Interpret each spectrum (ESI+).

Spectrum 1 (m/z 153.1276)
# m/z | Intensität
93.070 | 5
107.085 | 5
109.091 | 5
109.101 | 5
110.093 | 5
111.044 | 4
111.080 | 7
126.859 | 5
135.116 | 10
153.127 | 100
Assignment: The ion is C10H17O+. RT 26 s.

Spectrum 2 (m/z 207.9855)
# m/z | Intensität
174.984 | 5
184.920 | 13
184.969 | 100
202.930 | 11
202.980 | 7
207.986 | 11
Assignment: Likely inorganic or metal-containing ion. Confidence 0.80. RT 75 s.

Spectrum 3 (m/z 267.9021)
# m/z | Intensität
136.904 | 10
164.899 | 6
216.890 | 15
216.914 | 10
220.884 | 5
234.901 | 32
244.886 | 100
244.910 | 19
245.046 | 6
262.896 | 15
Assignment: Likely inorganic or metal-containing ion. Confidence 0.80. RT 77 s.

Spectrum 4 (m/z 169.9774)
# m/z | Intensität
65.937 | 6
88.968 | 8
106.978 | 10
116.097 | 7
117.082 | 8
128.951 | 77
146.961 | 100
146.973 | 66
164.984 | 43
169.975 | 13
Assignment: Likely inorganic or metal-containing ion. Confidence 0.80. RT 98 s.

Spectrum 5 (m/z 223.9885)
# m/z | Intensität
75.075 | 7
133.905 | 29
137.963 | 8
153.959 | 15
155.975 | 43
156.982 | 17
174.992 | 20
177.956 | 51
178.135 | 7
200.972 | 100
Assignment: Likely inorganic or metal-containing ion. Confidence 0.80. RT 113 s.

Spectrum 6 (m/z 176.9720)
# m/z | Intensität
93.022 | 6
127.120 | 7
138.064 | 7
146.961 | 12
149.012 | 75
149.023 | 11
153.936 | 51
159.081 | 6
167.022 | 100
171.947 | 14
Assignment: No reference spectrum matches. Formula: undetermined. Neutral losses: CH2O to 146.961. RT 115 s.

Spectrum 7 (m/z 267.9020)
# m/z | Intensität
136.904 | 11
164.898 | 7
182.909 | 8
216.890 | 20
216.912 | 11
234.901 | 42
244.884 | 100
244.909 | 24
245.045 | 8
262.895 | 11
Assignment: Likely inorganic or metal-containing ion. Confidence 0.80. RT 122 s.

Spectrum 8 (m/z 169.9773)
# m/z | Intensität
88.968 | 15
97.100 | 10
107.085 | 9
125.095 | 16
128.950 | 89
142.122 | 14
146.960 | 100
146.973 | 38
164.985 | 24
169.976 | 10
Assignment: Likely inorganic or metal-containing ion. Confidence 0.80. RT 205 s.

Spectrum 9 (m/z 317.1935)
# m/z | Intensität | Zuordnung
55.920 | 1 | 
58.938 | 1 | 
81.899 | 1 | 
101.024 | 2 | C4H5O3+
118.849 | 1 | 
152.846 | 1 | 
159.065 | 19 | C7H11O4+
217.106 | 12 | 
246.883 | 2 | 
317.193 | 100 | C14H30NaO6+ (precursor)
Assignment: Likely formula C14H30O6 ([M+Na]+, ion C14H30NaO6+). Class: Organooxygen compounds. This ion alone may not settle the call. Confidence 0.88. RT 268 s.

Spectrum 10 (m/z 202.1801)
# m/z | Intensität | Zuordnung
97.064 | 5 | C6H9O+
111.080 | 7 | C7H11O+ (loss of C4H13NO)
142.159 | 100 | C9H20N+ (loss of C2H4O2)
146.154 | 6 | C8H20NO+ (loss of C3H4O)
149.132 | 42 | C11H17+ (loss of 2 H2O + NH3)
167.142 | 27 | C11H19O+ (loss of H2O + NH3)
178.974 | 6 | 
184.169 | 11 | C11H22NO+ (loss of H2O)
184.206 | 8 | 
202.179 | 8 | C11H24NO2+ (precursor)
Assignment: The ion is C11H24NO2+. A better scan would help confirm this. Confidence 0.97. RT 311 s.

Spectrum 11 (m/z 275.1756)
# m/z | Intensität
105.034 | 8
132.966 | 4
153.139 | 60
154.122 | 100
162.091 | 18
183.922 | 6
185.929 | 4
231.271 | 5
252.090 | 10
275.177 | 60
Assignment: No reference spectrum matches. Tentative formulas, best first: C16H23N2O2+ (61% of fragment height). The first would be C16H22N2O2 as [M+H]+. If C16H23N2O2+: assigned ions: 162.091 C10H12NO+, 154.122 C9H16NO+, 153.139 C9H17N2+, 105.034 C7H5O+. RT 336 s.

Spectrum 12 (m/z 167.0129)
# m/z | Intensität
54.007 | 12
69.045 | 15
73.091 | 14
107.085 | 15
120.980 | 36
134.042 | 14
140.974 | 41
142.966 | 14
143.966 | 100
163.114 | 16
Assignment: Likely inorganic or metal-containing ion. Confidence 0.80. RT 358 s.

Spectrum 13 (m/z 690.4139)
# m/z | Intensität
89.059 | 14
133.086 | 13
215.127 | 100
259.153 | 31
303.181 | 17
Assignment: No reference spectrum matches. Formula: undetermined. RT 370 s.

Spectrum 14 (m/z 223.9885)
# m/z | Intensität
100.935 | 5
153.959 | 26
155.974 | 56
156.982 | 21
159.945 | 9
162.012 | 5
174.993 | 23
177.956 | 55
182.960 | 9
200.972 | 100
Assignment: Likely inorganic or metal-containing ion. Confidence 0.80. RT 370 s.

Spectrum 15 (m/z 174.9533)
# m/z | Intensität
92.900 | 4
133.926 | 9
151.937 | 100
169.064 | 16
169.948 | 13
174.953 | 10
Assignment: Likely inorganic or metal-containing ion. Confidence 0.80. RT 557 s.

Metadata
Mass spectrometer: LTQ Orbitrap Elite
Run type: blank
Project: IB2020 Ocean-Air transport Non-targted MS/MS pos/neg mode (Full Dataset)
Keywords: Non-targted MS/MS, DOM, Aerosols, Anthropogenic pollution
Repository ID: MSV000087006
